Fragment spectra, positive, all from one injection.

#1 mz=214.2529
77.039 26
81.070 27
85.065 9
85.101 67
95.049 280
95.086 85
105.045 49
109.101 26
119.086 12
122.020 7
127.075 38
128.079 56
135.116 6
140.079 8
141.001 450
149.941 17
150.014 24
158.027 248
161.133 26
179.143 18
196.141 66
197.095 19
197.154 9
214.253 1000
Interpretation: Best ion formula, uncertain: C14H32N+. A better scan would help confirm this. RT 8.7 min.

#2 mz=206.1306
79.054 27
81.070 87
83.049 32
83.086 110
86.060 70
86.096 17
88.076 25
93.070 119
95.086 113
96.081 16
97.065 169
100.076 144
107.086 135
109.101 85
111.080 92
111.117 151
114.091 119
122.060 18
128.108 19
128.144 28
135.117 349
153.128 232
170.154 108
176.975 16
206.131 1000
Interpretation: Best ion formula, uncertain: C10H21ClNO+. RT 8.6 min.
Annotated peaks: 79.054 C6H7+ loss of C4H14ClNO; 81.070 C6H9+ loss of C4H12ClNO; 83.049 C5H7O+ loss of C5H14ClN; 83.086 C6H11+ loss of C4H10ClNO; 86.060 C4H8NO+ loss of C6H13Cl; 86.096 C5H12N+ loss of C5H9ClO; 88.076 C4H10NO+ loss of C6H11Cl; 93.070 C7H9+ loss of C3H12ClNO; 95.086 C7H11+ loss of C3H10ClNO; 96.081 C6H10N+ loss of C4H11ClO; 97.065 C6H9O+ loss of C4H12ClN; 100.076 C5H10NO+ loss of C5H11Cl; 107.086 C8H11+ loss of C2H10ClNO; 109.101 C8H13+ loss of C2H8ClNO; 111.080 C7H11O+ loss of C3H10ClN; 111.117 C8H15+ loss of C2H6ClNO; 114.091 C6H12NO+ loss of C4H9Cl; 128.108 C7H14NO+ loss of C3H7Cl; 128.144 C8H18N+ loss of C2H3ClO; 170.154 C10H20NO+ loss of HCl; 206.131 C10H21ClNO+ (precursor)

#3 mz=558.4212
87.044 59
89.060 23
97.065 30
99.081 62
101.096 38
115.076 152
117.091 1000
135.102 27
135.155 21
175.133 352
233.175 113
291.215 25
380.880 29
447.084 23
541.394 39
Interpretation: [M+NH4]+ of C27H56O10; best candidate, uncertain: PPG (9), CC(O)COC(C)COC(C)COC(C)COC(C)COC(C)COC(C)COC(C)COC(C)CO. Class: Organooxygen compounds. RT 8.5 min.
Possible structures for C27H56O10 [M+NH4]+ (probability): PPG (9), CC(O)COC(C)COC(C)COC(C)COC(C)COC(C)COC(C)COC(C)COC(C)CO (0.67); not listed (0.33)
Annotated peaks: 87.044 C4H7O2+; 99.081 C6H11O+; 115.076 C6H11O2+; 117.091 C6H13O2+; 175.133 C9H19O3+; 233.175 C12H25O4+

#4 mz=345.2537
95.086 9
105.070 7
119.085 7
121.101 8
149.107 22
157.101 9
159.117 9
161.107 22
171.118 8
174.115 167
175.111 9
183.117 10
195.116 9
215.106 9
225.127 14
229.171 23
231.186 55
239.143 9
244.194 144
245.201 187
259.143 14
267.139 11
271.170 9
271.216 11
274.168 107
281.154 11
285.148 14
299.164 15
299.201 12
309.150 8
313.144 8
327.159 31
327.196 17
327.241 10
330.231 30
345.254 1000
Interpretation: C21H33N2O2+; most likely C21H32N2O2 as [M+H]+. No structure assigned. A better scan would help confirm this. RT 8.5 min.
Annotated peaks: 95.086 C7H11+; 121.101 C9H13+; 149.107 C9H13N2+ loss of C12H20O2; 157.101 C12H13+ loss of C9H20N2O2; 159.117 C12H15+ loss of C9H18N2O2; 161.107 C10H13N2+ loss of C11H20O2; 171.118 C13H15+ loss of C8H18N2O2; 174.115 C11H14N2+•; 175.111 C12H15O+ loss of C9H18N2O; 183.117 C14H15+ loss of C7H18N2O2; 215.106 C14H15O2+ loss of C7H18N2; 231.186 C15H23N2+ loss of C6H10O2; 244.194 C16H24N2+•; 245.201 C16H25N2+ loss of C5H8O2; 259.143 C15H19N2O2+ loss of C6H14; 271.170 C18H23O2+ loss of C3H10N2; 274.168 C16H22N2O2+•; 299.201 C20H27O2+ loss of CH6N2; 330.231 C20H30N2O2+•; 345.254 C21H33N2O2+ (precursor)

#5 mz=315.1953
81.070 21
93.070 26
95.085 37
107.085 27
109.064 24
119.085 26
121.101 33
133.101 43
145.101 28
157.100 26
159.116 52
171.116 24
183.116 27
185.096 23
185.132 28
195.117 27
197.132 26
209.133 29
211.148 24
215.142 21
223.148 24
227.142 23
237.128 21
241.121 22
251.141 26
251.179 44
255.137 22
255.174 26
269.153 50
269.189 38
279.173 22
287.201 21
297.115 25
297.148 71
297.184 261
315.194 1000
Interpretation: The ion is C20H27O3+. RT 8.8 min.

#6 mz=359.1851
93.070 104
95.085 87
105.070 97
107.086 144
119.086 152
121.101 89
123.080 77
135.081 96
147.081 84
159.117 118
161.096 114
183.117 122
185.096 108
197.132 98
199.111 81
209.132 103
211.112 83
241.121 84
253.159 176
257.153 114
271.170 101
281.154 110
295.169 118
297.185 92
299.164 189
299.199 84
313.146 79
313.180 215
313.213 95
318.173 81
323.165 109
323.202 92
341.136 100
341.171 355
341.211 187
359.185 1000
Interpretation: The ion is C21H27O5+. RT 8.6 min.
Annotated peaks: 93.070 C7H9+; 95.085 C7H11+; 105.070 C8H9+; 107.086 C8H11+; 119.086 C9H11+; 121.101 C9H13+; 123.080 C8H11O+; 135.081 C9H11O+; 147.081 C10H11O+; 159.117 C12H15+; 161.096 C11H13O+ loss of C10H14O4; 183.117 C14H15+ loss of C7H12O5; 185.096 C13H13O+ loss of C8H14O4; 197.132 C15H17+ loss of C6H10O5; 199.111 C14H15O+ loss of C7H12O4; 209.132 C16H17+ loss of C5H10O5; 211.112 C15H15O+ loss of C6H12O4; 253.159 C18H21O+ loss of C3H6O4; 257.153 C17H21O2+ loss of C4H6O3; 271.170 C18H23O2+ loss of C3H4O3; 281.154 C19H21O2+ loss of C2H6O3; 295.169 C20H23O2+ loss of CH2O2 + H2O; 297.185 C20H25O2+ loss of CH2O3; 299.164 C19H23O3+ loss of C2H4O2; 313.180 C20H25O3+ loss of CH2O2; 323.165 C21H23O3+ loss of 2 H2O; 359.185 C21H27O5+ (precursor)

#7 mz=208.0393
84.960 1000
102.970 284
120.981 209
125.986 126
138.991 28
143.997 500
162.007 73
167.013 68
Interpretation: Probably not a sample metabolite as such: calcium adduct ion, CaC7H10N3O2+. RT 8.6 min.

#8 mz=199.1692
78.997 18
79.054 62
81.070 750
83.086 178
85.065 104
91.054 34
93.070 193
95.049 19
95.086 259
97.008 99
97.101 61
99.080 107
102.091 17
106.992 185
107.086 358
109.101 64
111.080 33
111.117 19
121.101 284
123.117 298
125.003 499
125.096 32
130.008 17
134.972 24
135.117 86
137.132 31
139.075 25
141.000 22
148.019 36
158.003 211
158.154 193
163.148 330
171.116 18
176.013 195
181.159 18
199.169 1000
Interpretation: C12H23O2+; most likely C12H22O2 as [M+H]+. No structure assigned. RT 8.7 min.
Annotated peaks: 79.054 C6H7+ loss of C6H16O2; 81.070 C6H9+ loss of C6H14O2; 83.086 C6H11+ loss of C6H12O2; 85.065 C5H9O+ loss of C7H14O; 91.054 C7H7+ loss of C5H16O2; 93.070 C7H9+ loss of C5H14O2; 95.086 C7H11+ loss of C5H12O2; 97.101 C7H13+ loss of C5H10O2; 99.080 C6H11O+ loss of C6H12O; 107.086 C8H11+ loss of C4H12O2; 109.101 C8H13+ loss of C4H10O2; 111.080 C7H11O+ loss of C5H12O; 121.101 C9H13+ loss of C3H10O2; 123.117 C9H15+ loss of C3H8O2; 125.096 C8H13O+ loss of C4H10O; 135.117 C10H15+ loss of C2H8O2; 137.132 C10H17+ loss of C2H6O2; 163.148 C12H19+ loss of 2 H2O; 199.169 C12H23O2+ (precursor)

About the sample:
Acquired on: Q Exactive
Preparation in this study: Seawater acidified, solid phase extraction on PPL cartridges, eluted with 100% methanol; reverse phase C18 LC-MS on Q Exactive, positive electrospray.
This injection: method: C18 reverse phase, Q Exactive, positive ESI; run type: pooled QC
Title: Lab ETNP 2017 and 2018
